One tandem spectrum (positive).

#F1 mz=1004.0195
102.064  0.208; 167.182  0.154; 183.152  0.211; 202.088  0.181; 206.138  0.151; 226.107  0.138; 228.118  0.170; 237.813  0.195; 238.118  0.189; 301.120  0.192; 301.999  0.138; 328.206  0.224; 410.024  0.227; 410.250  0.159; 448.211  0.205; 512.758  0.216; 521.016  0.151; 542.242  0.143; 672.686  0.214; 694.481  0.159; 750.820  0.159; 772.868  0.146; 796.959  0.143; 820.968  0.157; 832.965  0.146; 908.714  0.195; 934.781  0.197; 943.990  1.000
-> Mass differences fit C2H4O2 to 943.990. Small ions: 102.064 C3H8N3O+. Eluted at 294 s.

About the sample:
MS platform: maXis
Preparation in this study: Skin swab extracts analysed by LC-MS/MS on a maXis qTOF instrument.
Material: Aveeno body product (lotion)
Run type: standard
Title: skin swabs
